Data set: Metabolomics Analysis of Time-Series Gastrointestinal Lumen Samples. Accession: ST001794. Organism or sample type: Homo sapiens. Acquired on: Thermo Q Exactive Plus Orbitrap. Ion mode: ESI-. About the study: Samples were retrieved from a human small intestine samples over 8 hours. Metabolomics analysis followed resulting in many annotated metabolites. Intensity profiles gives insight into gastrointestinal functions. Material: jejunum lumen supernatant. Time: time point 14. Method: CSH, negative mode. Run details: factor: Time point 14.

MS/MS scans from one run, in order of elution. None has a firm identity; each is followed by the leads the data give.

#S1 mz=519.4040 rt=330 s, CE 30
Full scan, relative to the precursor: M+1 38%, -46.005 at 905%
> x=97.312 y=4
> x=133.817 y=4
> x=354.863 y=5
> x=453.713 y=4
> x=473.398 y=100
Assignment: Ion formula C32H55O5-; adduct and structure open. (p = 0.96).
Annotated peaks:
  m/z 473.398 C31H53O3- (CH2O2 lost)

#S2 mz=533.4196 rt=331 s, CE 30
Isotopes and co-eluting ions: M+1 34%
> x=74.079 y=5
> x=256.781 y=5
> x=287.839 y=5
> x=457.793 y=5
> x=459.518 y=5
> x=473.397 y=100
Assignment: Tentative composition C33H57O5-. (p = 0.88).
Annotated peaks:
  m/z 473.397 C31H53O3- (C2H4O2 lost)

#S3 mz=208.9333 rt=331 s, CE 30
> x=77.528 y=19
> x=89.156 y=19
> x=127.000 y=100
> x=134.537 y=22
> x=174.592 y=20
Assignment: Reads as inorganic or metal-containing ion. A better scan would help confirm this. (p = 0.78)

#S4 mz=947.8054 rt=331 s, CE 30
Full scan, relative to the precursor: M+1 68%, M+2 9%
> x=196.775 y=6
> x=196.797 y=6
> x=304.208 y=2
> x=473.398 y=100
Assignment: Tentative composition C62H107O6-. A better scan would help confirm this. (p = 0.86).
Annotated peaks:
  m/z 473.398 C31H53O3-

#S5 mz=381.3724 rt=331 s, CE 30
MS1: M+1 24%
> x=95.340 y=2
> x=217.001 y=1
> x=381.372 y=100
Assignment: Tentative composition C25H49O2-. A better scan would help confirm this.

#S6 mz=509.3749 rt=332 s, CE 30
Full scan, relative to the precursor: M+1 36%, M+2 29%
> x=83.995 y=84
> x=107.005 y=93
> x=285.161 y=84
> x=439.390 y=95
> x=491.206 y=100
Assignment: Tentative composition C31H54ClO3-. Another ion of the same compound would help confirm this. Much of the strong signal is not assigned to this ion.

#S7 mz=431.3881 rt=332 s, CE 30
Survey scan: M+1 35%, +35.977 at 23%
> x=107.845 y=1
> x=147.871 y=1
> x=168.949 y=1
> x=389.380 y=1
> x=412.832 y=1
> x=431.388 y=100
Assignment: Tentative composition C29H51O2-.

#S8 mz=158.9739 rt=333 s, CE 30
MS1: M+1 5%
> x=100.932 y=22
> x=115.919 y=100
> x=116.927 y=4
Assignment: Reads as inorganic or metal-containing ion. (p = 0.80)

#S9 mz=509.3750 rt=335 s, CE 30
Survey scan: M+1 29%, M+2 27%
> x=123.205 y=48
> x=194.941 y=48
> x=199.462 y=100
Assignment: Ion formula C31H54ClO3-; adduct and structure open. Another ion of the same compound would help confirm this. Much of the strong signal is not assigned to this ion.

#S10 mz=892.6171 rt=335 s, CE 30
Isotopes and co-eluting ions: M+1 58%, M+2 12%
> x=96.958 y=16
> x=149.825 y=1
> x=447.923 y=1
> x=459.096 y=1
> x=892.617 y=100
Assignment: Tentatively the lipid SHexCer 41:1;O3 (C47H91NO12S, [M-H]-). (p = 0.64).
Annotated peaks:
  m/z 96.958 HO4S-
  m/z 892.617 C47H90NO12S- (precursor)

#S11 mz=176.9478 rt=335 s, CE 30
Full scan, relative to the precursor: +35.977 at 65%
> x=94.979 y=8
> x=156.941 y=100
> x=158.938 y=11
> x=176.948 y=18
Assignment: Precursor loses H2O to 158.938, HF to 156.941. No confident formula. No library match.

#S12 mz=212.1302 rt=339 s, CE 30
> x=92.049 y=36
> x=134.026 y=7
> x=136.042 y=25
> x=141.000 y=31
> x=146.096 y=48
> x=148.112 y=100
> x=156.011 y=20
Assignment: No confident formula. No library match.

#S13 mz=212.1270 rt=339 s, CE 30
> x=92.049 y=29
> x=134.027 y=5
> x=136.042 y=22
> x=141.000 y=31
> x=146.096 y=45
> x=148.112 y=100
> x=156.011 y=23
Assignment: Precursor loses CH2O2 + H2O to 148.112. No confident formula. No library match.

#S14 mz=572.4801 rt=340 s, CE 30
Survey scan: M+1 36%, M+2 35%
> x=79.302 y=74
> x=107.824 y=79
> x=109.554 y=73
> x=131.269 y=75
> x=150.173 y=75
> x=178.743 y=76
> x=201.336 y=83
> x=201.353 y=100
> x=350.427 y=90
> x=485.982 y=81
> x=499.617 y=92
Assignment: Tentative composition C34H67ClNO3-. Another ion of the same compound would help confirm this. Much of the strong signal is not assigned to this ion.

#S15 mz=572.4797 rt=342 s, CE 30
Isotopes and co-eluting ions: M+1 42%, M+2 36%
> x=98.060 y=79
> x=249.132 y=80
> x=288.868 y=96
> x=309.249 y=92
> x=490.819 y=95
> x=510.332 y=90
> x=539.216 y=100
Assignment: Tentative composition C34H67ClNO3-. Another ion of the same compound would help confirm this. Much of the strong signal is not assigned to this ion.

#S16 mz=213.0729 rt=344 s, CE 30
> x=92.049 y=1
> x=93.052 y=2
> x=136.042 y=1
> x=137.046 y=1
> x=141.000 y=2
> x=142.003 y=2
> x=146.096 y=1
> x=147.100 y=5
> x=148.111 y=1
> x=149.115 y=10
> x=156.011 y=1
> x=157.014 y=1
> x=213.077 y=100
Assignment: No confident formula. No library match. The spectrum may be mixed.

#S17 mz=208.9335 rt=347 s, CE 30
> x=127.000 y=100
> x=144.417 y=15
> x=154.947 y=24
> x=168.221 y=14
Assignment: Reads as inorganic or metal-containing ion. A better scan would help confirm this. (p = 0.78)

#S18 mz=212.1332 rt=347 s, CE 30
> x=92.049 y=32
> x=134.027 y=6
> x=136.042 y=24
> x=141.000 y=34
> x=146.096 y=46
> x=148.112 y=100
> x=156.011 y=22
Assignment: No confident formula. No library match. The spectrum may be mixed.

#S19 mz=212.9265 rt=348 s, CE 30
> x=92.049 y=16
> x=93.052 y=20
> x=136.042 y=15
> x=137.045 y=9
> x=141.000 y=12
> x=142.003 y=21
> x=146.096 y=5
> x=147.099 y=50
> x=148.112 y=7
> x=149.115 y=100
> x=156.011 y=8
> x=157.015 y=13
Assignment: No confident formula. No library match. The spectrum may be mixed.

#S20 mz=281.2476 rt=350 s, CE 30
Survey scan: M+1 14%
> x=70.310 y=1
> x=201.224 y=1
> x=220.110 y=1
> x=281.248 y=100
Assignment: Tentative composition C18H33O2-. A better scan would help confirm this.

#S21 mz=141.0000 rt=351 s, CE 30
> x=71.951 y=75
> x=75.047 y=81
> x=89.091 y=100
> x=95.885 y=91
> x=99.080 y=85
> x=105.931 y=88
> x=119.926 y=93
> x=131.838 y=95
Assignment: Reads as inorganic or metal-containing ion. (p = 0.65) The spectrum may be mixed.

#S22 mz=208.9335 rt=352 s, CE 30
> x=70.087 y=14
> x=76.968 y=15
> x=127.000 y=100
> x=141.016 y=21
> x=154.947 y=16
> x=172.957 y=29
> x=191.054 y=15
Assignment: Reads as magnesium adduct ion (MgC3H2O7Cl-). (p = 0.50)
